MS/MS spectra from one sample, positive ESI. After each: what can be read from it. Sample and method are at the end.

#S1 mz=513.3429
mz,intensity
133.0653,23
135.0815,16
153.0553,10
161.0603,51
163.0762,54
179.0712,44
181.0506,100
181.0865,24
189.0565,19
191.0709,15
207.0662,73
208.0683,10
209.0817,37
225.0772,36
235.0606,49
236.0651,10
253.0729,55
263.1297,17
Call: Likely formula C28H48O8 ([M+H]+, ion C28H49O8+). Elutes at 6.4 min.
Peak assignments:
263.1297: C15H19O4+
253.0729: C12H13O6+
235.0606: C12H11O5+
225.0772: C11H13O5+
209.0817: C11H13O4+
207.0662: C11H11O4+
191.0709: C11H11O3+
189.0565: C11H9O3+
181.0865: C10H13O3+
181.0506: C9H9O4+
179.0712: C10H11O3+
163.0762: C10H11O2+
161.0603: C10H9O2+
153.0553: C8H9O3+
135.0815: C9H11O+
133.0653: C9H9O+

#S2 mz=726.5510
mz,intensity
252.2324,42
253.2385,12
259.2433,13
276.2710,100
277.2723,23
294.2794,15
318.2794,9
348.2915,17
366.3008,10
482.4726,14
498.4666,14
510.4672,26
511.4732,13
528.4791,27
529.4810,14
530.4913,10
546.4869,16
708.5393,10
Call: Probably HexCer 35:3;O3, C41H75NO9, as [M+H]+. Elutes at 7.0 min.
Peak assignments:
530.4913: C39H62+•
529.4810: C39H61+
348.2915: C22H38NO2+
276.2710: C19H34N+
259.2433: C19H31+

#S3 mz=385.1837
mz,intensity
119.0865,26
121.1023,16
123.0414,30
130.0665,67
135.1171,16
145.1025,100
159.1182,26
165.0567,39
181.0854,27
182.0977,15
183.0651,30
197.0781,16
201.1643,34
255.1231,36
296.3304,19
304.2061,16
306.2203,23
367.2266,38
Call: Small ions: 159.1182 C12H15+, 145.1025 C11H13+, 135.1171 C10H15+, 130.0665 C9H8N+, 121.1023 C9H13+, 119.0865 C9H11+. No confident formula. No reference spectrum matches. Elutes at 6.2 min.

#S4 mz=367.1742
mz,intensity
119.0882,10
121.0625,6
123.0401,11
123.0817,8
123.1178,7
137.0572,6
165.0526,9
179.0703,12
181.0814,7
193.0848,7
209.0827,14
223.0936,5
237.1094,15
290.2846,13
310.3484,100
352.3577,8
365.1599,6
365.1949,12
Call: Ion formula probably C17H28NaO7+. A better scan would help confirm this. Much of the strong signal is not assigned to this ion. Elutes at 6.4 min.

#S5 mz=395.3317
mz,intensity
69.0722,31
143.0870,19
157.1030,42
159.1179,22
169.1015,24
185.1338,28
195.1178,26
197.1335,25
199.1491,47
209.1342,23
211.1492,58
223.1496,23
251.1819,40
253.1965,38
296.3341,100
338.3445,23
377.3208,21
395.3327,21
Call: The ion is C28H43O+. Elutes at 6.6 min.
Structure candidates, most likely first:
Cerevisterol, CC(C)C(C)C=CC(C)C1CCC2C3=CC(O)C4(O)CC(O)CCC4(C)C3CCC21C as [M+H-2H2O]+ (0.16)
ergosta-5,7,22,24(28)-tetraen-3beta-ol, C=C(C=CC(C)C1CCC2C3=CC=C4CC(O)CCC4(C)C3CCC21C)C(C)C as [M+H]+ (0.14)
2beta,3beta,12alpha-trihydroxyergosta-7,22-diene, CC(C)C(C)C=CC(C)C1CCC2C3=CCC4CC(O)C(O)CC4(C)C3CC(O)C21C as [M+H-2H2O]+ (0.06)
not listed (0.64)
Peak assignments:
395.3327: C28H43O+ (precursor)
253.1965: C19H25+
251.1819: C19H23+
223.1496: C17H19+
211.1492: C16H19+
209.1342: C16H17+
199.1491: C15H19+
197.1335: C15H17+
195.1178: C15H15+
185.1338: C14H17+
169.1015: C13H13+
159.1179: C12H15+
157.1030: C12H13+
143.0870: C11H11+

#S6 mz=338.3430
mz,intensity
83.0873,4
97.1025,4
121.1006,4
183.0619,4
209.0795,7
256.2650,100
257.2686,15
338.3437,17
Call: Likely formula C22H43NO ([M+H]+, ion C22H44NO+). A better scan would help confirm this. Elutes at 6.7 min.
Peak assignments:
338.3437: C22H44NO+ (precursor)
256.2650: C16H34NO+
97.1025: C7H13+

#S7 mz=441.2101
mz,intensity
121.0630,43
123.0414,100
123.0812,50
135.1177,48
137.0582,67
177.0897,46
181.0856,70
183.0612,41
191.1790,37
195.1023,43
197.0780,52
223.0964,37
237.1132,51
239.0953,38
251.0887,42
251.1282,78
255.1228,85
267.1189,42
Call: Likely formula C20H34O9 ([M+Na]+, ion C20H34NaO9+). A better scan would help confirm this. Elutes at 6.5 min.
Peak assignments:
255.1228: C11H20NaO5+
251.1282: C12H20NaO4+
237.1132: C13H17O4+
223.0964: C10H16NaO4+
195.1023: C11H15O3+
181.0856: C8H14NaO3+
177.0897: C9H14NaO2+
137.0582: C6H10NaO2+
135.1177: C10H15+
123.0812: C8H11O+
121.0630: C6H10NaO+

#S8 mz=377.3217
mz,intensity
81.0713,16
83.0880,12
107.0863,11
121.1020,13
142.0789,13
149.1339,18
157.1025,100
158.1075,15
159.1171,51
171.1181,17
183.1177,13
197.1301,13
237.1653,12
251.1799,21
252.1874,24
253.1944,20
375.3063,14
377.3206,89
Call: Small ions: 171.1181 C13H15+, 157.1025 C12H13+, 149.1339 C11H17+, 121.1020 C9H13+, 107.0863 C8H11+, 81.0713 C6H9+. No confident formula. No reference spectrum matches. Elutes at 6.6 min.

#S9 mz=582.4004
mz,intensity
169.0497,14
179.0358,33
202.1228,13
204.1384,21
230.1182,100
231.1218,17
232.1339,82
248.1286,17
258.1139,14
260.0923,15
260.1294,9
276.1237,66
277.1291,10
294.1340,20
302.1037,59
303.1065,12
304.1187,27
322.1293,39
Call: No confident formula. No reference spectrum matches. Elutes at 6.3 min.

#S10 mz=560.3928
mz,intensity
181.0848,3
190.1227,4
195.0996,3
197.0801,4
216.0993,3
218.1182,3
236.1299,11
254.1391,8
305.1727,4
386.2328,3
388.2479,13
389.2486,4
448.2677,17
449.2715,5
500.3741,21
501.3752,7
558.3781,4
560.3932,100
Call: Ion formula probably C31H55NNaO6+. A better scan would help confirm this. Elutes at 6.7 min.
Peak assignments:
560.3932: C31H55NNaO6+ (precursor)
500.3741: C29H51NNaO4+
388.2479: C21H35NNaO4+
386.2328: C21H33NNaO4+
254.1391: C11H21NNaO4+
236.1299: C13H18NO3+
218.1182: C13H16NO2+
197.0801: C8H14NaO4+
181.0848: C8H14NaO3+

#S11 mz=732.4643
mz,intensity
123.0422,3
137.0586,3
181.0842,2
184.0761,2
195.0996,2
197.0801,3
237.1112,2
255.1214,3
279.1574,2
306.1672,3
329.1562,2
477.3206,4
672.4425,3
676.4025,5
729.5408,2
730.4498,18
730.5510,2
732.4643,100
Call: Precursor loses C4H8 to 676.4025, C2H4O2 to 672.4425. No confident formula. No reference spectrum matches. Elutes at 6.7 min.

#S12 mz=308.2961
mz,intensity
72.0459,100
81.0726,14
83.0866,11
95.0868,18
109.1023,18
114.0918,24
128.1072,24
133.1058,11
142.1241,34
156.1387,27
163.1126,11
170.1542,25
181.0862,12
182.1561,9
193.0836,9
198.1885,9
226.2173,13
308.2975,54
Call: A weak lead: FA 18:2 amide of dimethylamine, C20H37NO, [M+H]+. Elutes at 6.2 min.
Peak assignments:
308.2975: C20H38NO+ (precursor)
226.2173: C14H28NO+
182.1561: C11H20NO+
163.1126: C11H15O+
156.1387: C9H18NO+
142.1241: C8H16NO+
128.1072: C7H14NO+
114.0918: C6H12NO+
109.1023: C8H13+
95.0868: C7H11+
83.0866: C6H11+
72.0459: C3H6NO+

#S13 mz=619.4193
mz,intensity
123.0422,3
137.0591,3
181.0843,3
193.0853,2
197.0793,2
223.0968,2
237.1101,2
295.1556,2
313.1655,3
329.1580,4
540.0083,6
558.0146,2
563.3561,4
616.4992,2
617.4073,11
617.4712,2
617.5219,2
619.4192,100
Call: Precursor loses C4H8 to 563.3561. No confident formula. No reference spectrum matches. Elutes at 7.1 min.

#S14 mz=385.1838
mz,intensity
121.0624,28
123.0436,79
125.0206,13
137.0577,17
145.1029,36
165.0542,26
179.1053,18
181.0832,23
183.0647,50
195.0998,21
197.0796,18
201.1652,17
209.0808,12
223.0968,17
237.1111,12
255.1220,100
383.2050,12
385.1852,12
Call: Ion formula probably C17H30NaO8+. Elutes at 7.1 min.
Peak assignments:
385.1852: C17H30NaO8+ (precursor)
255.1220: C11H20NaO5+
237.1111: C11H18NaO4+
223.0968: C10H16NaO4+
209.0808: C9H14NaO4+
201.1652: C15H21+
197.0796: C8H14NaO4+
195.0998: C9H16NaO3+
183.0647: C7H12NaO4+
179.1053: C9H16NaO2+
165.0542: C7H10NaO3+
145.1029: C11H13+
137.0577: C6H10NaO2+
121.0624: C6H10NaO+

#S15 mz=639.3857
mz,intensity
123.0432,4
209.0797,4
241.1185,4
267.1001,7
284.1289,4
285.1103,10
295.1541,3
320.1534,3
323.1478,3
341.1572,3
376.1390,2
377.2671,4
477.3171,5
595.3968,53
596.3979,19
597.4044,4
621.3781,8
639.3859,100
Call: Precursor loses H2O to 621.3781, CO2 to 595.3968. No confident formula. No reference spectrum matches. Elutes at 6.6 min.

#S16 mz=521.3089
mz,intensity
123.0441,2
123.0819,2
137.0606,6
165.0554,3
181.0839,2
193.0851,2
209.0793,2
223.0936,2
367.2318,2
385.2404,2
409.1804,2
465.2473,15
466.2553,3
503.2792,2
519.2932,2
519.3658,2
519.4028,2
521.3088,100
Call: Precursor loses C4H8 to 465.2473. Small ions: 123.0819 C8H11O+. No confident formula. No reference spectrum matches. Elutes at 6.3 min.

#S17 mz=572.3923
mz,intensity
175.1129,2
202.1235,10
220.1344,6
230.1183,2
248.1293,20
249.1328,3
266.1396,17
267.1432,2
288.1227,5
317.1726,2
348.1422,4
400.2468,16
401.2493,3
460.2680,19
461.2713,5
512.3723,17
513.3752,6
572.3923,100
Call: Precursor loses C2H4O2 to 512.3723. Formula candidates: C29H54N3O8+, score 0.22. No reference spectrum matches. Elutes at 6.8 min.

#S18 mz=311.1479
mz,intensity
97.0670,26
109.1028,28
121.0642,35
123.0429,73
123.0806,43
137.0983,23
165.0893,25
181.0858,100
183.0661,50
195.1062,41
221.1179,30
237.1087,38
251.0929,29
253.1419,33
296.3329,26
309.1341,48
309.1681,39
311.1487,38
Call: Ion formula probably C14H24NaO6+. Elutes at 6.9 min.
Peak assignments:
311.1487: C14H24NaO6+ (precursor)
253.1419: C12H22NaO4+
221.1179: C13H17O3+
183.0661: C9H11O4+
181.0858: C8H14NaO3+
165.0893: C8H14NaO2+
123.0806: C8H11O+
121.0642: C6H10NaO+
109.1028: C8H13+

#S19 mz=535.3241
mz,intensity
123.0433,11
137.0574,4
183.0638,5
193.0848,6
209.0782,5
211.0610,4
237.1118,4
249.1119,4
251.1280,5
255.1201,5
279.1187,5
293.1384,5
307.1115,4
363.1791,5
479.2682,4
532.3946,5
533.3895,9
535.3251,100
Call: Ion formula probably C28H48NaO8+. A better scan would help confirm this. Elutes at 6.5 min.
Peak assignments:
535.3251: C28H48NaO8+ (precursor)
363.1791: C18H28NaO6+
293.1384: C14H22NaO5+
251.1280: C12H20NaO4+
249.1119: C12H18NaO4+
237.1118: C11H18NaO4+
211.0610: C10H11O5+
193.0848: C9H14NaO3+
183.0638: C7H12NaO4+
137.0574: C6H10NaO2+

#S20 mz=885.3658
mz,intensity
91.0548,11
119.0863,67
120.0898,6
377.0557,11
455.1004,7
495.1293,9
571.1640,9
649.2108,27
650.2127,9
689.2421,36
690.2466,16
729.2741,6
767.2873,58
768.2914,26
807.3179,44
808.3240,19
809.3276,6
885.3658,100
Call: Precursor loses C6H6 to 807.3179. Small ions: 119.0863 C9H11+, 91.0548 C7H7+. No confident formula. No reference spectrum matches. Elutes at 6.7 min.

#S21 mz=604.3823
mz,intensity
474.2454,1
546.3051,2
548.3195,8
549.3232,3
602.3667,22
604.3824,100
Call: Precursor loses C4H8 to 548.3195. Formula candidates: C41H50NO3+, score 0.23. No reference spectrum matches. Elutes at 6.3 min.

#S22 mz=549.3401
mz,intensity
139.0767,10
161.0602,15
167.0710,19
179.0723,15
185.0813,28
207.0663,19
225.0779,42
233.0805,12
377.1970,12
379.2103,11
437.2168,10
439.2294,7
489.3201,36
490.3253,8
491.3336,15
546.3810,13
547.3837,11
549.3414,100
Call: Precursor loses C2H4O2 to 489.3201. No confident formula. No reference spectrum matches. Elutes at 6.5 min.

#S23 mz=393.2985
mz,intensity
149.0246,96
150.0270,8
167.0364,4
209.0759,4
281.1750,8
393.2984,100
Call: Likely formula C22H42O4 ([M+Na]+, ion C22H42NaO4+). Elutes at 6.8 min.

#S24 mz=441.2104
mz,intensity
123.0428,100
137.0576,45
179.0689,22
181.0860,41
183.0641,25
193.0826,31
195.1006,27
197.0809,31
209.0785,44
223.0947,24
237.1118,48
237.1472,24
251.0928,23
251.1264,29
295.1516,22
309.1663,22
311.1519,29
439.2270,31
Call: Likely formula C20H34O9 ([M+Na]+, ion C20H34NaO9+). A better scan would help confirm this. Elutes at 6.9 min.
Peak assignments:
311.1519: C16H23O6+
251.1264: C12H20NaO4+
237.1472: C12H22NaO3+
237.1118: C11H18NaO4+
223.0947: C10H16NaO4+
197.0809: C8H14NaO4+
195.1006: C9H16NaO3+
183.0641: C7H12NaO4+
179.0689: C8H12NaO3+
137.0576: C6H10NaO2+

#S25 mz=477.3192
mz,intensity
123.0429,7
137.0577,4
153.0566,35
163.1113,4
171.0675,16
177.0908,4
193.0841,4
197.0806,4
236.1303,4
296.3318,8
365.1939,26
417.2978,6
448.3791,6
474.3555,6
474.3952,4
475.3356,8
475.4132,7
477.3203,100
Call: Likely formula C26H46O6 ([M+Na]+, ion C26H46NaO6+). A better scan would help confirm this. Elutes at 6.7 min.
Peak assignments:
477.3203: C26H46NaO6+ (precursor)
197.0806: C8H14NaO4+
193.0841: C9H14NaO3+
177.0908: C9H14NaO2+
171.0675: C8H11O4+
163.1113: C9H16NaO+
153.0566: C8H9O3+
137.0577: C6H10NaO2+

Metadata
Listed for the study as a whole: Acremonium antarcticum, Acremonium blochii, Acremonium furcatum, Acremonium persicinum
MS platform: impact HD
Preparation in this study: Fungi grown on Cheerios-based medium, extracted, analysed by LC-MS/MS on a Bruker impact HD QTOF.
Sample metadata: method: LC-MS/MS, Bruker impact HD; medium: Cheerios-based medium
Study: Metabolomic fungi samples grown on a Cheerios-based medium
Keywords: Metabolomic, fungi, Microbes, Cheerios
Repository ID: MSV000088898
